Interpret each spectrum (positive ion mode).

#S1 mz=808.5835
808.588[28%] [C44H84NNaO8P+ precursor] / 750.507[15%] / 749.506[32%] [C41H75NaO8P+] / 626.519[17%] / 625.516[45%] / 625.449[8%]
604.541[8%] / 603.534[17%] / 184.072[27%] / 146.980[100%]
Which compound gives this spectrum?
Ion formula C44H84NNaO8P+; adduct and structure open. Likely class: Glycerophospholipids. tR 480 s.

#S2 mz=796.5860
796.583[31%] [C45H83NO8P+ precursor] / 737.499[14%] / 614.500[12%] / 613.510[29%] / 591.540[20%] / 591.491[9%] [C37H68O3P+]
467.260[9%] / 226.945[11%] / 184.072[100%] [C5H15NO4P+] / 146.979[73%]
Which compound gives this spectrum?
Ion C45H83NO8P+, likely [M+H]+ of C45H82NO8P; structure open. Likely class: Glycerophospholipids. tR 492 s.

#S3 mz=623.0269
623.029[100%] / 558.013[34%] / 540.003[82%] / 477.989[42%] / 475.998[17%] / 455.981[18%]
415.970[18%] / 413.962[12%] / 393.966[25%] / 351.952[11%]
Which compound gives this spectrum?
Likely inorganic or metal-containing ion. This scan alone may not settle the call. tR 475 s.

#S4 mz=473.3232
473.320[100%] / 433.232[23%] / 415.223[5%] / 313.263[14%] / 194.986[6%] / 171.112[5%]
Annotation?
Ion formula C27H46NaO5+; adduct and structure open. This scan alone may not settle the call. tR 350 s.

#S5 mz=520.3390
520.333[14%] [C26H51NO7P+ precursor] / 518.336[13%] / 460.255[16%] / 459.246[48%] / 335.254[10%] [C21H35O3+] / 314.273[27%]
313.271[60%] [C19H37O3+] / 184.071[95%] / 146.982[100%] / 104.105[16%]
What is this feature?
Ion formula C26H51NO7P+; adduct and structure open. Likely class: Glycerophospholipids. tR 347 s.

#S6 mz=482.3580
482.355[24%] [C24H53NO6P+ precursor] / 438.303[2%] / 339.279[4%] / 308.292[4%] / 185.071[6%] / 184.072[100%] [C5H15NO4P+]
124.998[22%] / 105.109[4%] / 104.104[69%] / 98.981[2%]
Which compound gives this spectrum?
Ion C24H53NO6P+, likely [M+H]+ of C24H52NO6P; structure open. Likely class: Glycerophospholipids. This scan alone may not settle the call. tR 361 s.

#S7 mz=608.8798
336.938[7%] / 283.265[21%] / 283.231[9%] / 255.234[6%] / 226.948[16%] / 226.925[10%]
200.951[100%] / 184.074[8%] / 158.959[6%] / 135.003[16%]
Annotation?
Likely inorganic or metal-containing ion. tR 503 s.

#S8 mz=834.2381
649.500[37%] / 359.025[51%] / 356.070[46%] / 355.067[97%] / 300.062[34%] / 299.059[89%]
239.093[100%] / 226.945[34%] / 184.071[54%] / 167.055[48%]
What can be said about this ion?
Likely siloxane background ion. tR 518 s.

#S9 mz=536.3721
392.893[4%] / 332.930[4%] / 258.106[6%] / 220.182[5%] / 219.178[11%] / 184.072[100%] [C5H15NO4P+]
162.967[4%] / 124.996[12%] / 122.076[5%] / 104.104[16%]
Which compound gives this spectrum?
A weak lead: LPC 19:1, C27H54NO7P, [M+H]+. tR 376 s.

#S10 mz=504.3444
459.256[10%] / 446.270[19%] / 446.222[8%] / 445.268[100%] [C21H43NaO6P+] / 371.301[9%] / 360.321[8%]
339.282[10%] / 333.332[8%] / 146.976[12%] / 104.104[29%]
What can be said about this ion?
A weak lead: LPC O-16:0, C24H52NO6P, [M+Na]+. This scan alone may not settle the call. tR 360 s.

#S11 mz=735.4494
735.455[20%] [C38H69KN2O7P+ precursor] / 661.402[6%] [C36H63KO6P+] / 423.153[6%] / 226.951[9%] / 200.953[13%] / 184.073[100%]
134.998[9%]
Identity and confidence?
A weak lead: SM 33:5;O3, C38H69N2O7P, [M+K]+. tR 471 s.

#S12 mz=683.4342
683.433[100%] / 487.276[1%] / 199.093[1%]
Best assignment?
Best ion formula, uncertain: C35H64NaO11+. This ion alone may not settle the call. tR 387 s.

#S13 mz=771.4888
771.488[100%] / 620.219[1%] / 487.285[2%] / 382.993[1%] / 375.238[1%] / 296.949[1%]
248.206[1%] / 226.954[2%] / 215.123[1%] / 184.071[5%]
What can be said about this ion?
Probably PS 34:5, C40H68NO10P, as [M+NH4]+. tR 388 s.

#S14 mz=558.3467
505.311[35%] / 504.317[100%] [C29H46NO4S+] / 379.302[39%] / 253.194[36%] [C19H25+] / 250.112[27%] [C10H20NO4S+] / 241.195[35%] [C18H25+]
213.158[25%] / 159.110[22%] / 145.097[26%] / 126.020[22%] [C2H8NO3S+]
Which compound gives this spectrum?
Ion C29H52NO7S+, likely [M+H]+ of C29H51NO7S; structure open. Likely class: Steroids and steroid derivatives. tR 294 s.
Chance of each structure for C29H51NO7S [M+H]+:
  0.38 CC(CCCC(C)C1CCC2C3C(O)CC4CC(O)CCC4(C)C3CC(O)C12C)C(=O)NCCS(=O)(=O)O
  0.09 CC(CCCC(C)C1CCC2C3C(O)CC4CC(O)CC(O)C4(C)C3CCC12C)C(=O)NCCS(=O)(=O)O
  0.07 CC(C)C(CS(=O)(=O)O)NC(=O)CCC(C)C1CCC2C3C(O)CC4CC(O)CCC4(C)C3CC(O)C12C
  0.46 other

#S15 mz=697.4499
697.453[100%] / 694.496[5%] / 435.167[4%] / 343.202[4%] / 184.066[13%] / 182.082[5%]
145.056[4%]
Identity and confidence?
Ion formula C36H66NaO11+; adduct and structure open. This ion alone may not settle the call. tR 397 s.

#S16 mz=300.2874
283.268[14%] / 282.277[100%] [C18H36NO+] / 264.269[37%] [C18H34N+] / 262.254[11%] / 253.269[17%] / 252.265[46%]
252.219[7%] / 241.170[7%] / 107.086[7%] [C8H11+] / 104.107[7%] [C5H14NO+]
What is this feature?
Best ion formula, uncertain: C18H38NO2+. This scan alone may not settle the call. tR 322 s.

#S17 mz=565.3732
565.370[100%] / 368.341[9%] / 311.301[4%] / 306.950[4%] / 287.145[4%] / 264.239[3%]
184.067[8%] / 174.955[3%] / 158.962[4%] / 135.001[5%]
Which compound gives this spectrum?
Ion formula C30H54NaO8+; adduct and structure open. This ion alone may not settle the call. tR 402 s.

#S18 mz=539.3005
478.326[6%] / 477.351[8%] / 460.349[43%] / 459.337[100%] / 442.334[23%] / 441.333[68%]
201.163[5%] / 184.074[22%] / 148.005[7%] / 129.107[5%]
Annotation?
Best ion formula, uncertain: C27H48NaO7S+. This scan alone may not settle the call. Much of the strong signal is not assigned to this ion. tR 327 s.

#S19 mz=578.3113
544.305[12%] / 543.302[12%] / 542.297[14%] / 527.302[17%] / 526.281[32%] / 525.279[25%]
524.273[50%] / 505.325[11%] / 504.310[14%] [C27H47NNaO4S+] / 148.002[100%]
What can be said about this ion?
Ion formula C29H49NNaO7S+; adduct and structure open. This scan alone may not settle the call. tR 296 s.

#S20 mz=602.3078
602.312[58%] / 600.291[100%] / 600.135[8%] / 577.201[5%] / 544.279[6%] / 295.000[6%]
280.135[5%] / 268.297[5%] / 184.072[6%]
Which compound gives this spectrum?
Candidate ion formulas, none certain: C29H49NO10P+ (score 0.09, explains 81%). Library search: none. tR 295 s.

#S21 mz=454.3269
454.327[22%] [C22H49NO6P+ precursor] / 185.081[5%] / 185.049[3%] / 184.071[100%] [C5H15NO4P+] / 184.031[6%] / 125.998[4%]
124.999[20%] [C2H6O4P+] / 124.979[4%] / 110.065[3%] / 104.104[66%]
Which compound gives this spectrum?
Probably LPC O-14:0, C22H48NO6P, as [M+H]+. This scan alone may not settle the call. tR 330 s.

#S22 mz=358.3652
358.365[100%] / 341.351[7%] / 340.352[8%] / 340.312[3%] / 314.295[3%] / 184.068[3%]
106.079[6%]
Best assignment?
Ion formula C22H48NO2+; adduct and structure open. This scan alone may not settle the call. tR 368 s.

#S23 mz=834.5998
834.612[15%] / 775.553[11%] / 359.011[9%] / 355.067[16%] / 299.047[12%] / 270.974[10%]
226.949[12%] / 184.073[100%] [C5H15NO4P+] / 146.979[19%] / 95.083[8%]
What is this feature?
Ion C48H85NO8P+, likely [M+H]+ of C48H84NO8P; structure open. Likely class: Glycerophospholipids. tR 486 s.

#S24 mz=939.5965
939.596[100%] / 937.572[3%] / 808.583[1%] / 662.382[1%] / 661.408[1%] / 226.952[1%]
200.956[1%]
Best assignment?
Best ion formula, uncertain: C51H88O13P+. This scan alone may not settle the call. tR 515 s.

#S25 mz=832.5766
773.503[14%] [C45H74O8P+] / 650.504[12%] / 649.510[38%] / 355.042[14%] / 299.059[29%] / 239.092[14%] [C12H15O5+]
226.944[16%] / 200.950[12%] / 184.074[100%] / 146.977[27%]
Identity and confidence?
Probably PC 40:7, C48H82NO8P, as [M+H]+. This scan alone may not settle the call. tR 498 s.

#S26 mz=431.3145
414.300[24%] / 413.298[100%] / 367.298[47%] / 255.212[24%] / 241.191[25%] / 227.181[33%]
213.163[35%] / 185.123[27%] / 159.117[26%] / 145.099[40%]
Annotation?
Ion formula C27H43O4+; adduct and structure open. tR 312 s.

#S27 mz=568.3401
568.338[6%] [C30H51NO7P+ precursor] / 507.228[4%] / 258.108[5%] [C8H21NO6P+] / 185.074[10%] / 184.072[100%] [C5H15NO4P+] / 146.985[5%] [C4H4O4P+]
134.991[4%] / 124.998[7%] / 104.105[19%] [C5H14NO+] / 104.087[6%]
Which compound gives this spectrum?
Probably LPC 22:6, C30H50NO7P, as [M+H]+. tR 347 s.

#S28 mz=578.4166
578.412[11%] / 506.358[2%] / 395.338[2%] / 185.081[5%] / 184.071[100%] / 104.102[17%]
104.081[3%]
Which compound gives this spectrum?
Ion formula C30H61NO7P+; adduct and structure open. This scan alone may not settle the call. tR 422 s.

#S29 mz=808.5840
808.584[46%] / 750.512[19%] / 749.509[46%] [C41H75NaO8P+] / 626.519[34%] / 625.513[62%] / 604.539[14%]
603.529[31%] / 465.240[7%] [C23H39NaO6P+] / 184.071[25%] / 146.980[100%]
Which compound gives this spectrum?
Ion formula C44H84NNaO8P+; adduct and structure open. Likely class: Glycerophospholipids. tR 448 s.

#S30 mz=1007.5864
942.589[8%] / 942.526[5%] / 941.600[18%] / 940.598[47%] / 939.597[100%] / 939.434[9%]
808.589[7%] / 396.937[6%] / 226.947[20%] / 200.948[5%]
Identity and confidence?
Best ion formula, uncertain: C52H89NaO15P+. This ion alone may not settle the call. tR 517 s.

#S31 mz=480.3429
480.342[5%] [C24H51NO6P+ precursor] / 184.071[100%] [C5H15NO4P+] / 184.008[2%] / 143.007[2%] / 124.998[12%] / 104.103[28%]
95.082[2%]
What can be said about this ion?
A weak lead: LPC O-16:1, C24H50NO6P, [M+H]+. This scan alone may not settle the call. tR 340 s.

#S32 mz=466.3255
288.838[7%] / 184.074[100%] / 161.026[7%] / 156.086[10%] / 124.998[11%] / 124.970[6%]
110.067[9%] / 105.106[12%] / 104.106[76%] [C5H14NO+] / 104.076[12%]
Identity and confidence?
Best ion formula, uncertain: C23H49NO6P+. This scan alone may not settle the call. tR 332 s.

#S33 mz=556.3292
504.311[98%] / 503.308[37%] / 502.293[90%] / 379.301[47%] / 281.228[51%] / 255.210[52%] [C19H27+]
253.192[100%] / 227.178[47%] [C17H23+] / 213.161[49%] / 145.100[60%] [C11H13+]
Best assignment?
Ion formula C29H50NO7S+; adduct and structure open. Likely class: Steroids and steroid derivatives. tR 295 s.

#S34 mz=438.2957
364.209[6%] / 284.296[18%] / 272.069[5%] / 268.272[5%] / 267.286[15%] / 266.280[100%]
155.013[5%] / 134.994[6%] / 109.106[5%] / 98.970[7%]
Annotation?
Ion formula C21H45NO6P+; adduct and structure open. This scan alone may not settle the call. tR 362 s.

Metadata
Source given for the study: animalia
Acquired on: maXis
Preparation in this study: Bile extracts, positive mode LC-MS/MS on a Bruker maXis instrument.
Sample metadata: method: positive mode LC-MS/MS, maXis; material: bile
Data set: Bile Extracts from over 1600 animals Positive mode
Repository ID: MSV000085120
